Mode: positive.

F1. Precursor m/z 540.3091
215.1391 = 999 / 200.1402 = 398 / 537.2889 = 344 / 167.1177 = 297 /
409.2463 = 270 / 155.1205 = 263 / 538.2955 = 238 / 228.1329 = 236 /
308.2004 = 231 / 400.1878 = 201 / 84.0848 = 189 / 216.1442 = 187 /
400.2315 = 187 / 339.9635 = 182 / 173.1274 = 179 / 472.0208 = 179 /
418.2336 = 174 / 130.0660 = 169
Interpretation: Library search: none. No confident formula. Fragments with one fitting formula: 130.0660 C9H8N+. Possible markers: 130.0660 (indole methylene). Elutes at 3.8 min.

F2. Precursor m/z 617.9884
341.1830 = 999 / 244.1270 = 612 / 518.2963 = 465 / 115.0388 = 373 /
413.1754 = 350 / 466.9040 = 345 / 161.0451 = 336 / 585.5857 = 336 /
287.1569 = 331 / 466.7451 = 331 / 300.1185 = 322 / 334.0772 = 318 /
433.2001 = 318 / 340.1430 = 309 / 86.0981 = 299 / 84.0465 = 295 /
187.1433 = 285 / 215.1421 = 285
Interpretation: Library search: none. No confident formula. Fragments with one fitting formula: 115.0388 C5H7O3+. Elutes at 3.8 min.

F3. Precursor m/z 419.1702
119.0506 = 999 [C8H7O+] / 120.0532 = 161 / 91.0578 = 145 / 129.0817 = 112 /
253.1377 = 112 / 109.0677 = 106 / 119.9839 = 101 / 124.9397 = 96 /
201.0362 = 96 / 246.9924 = 92 / 152.1115 = 89 / 149.0211 = 87 /
115.9618 = 83 / 123.0781 = 83 / 281.1139 = 83 / 139.0365 = 81 /
198.9865 = 80 / 194.0795 = 76
Interpretation: C22H27O8+; most likely C22H26O8 as [M+H]+. No structure assigned. Estimated probability 0.70. Elutes at 5.2 min.

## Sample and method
Organism listed for the study: Homo sapiens
Mass spectrometer: maXis
Preparation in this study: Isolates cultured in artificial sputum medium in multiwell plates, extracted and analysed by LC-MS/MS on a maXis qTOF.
Sample: material: culture; medium: artificial sputum medium
Dataset: CF Strains ASM Media
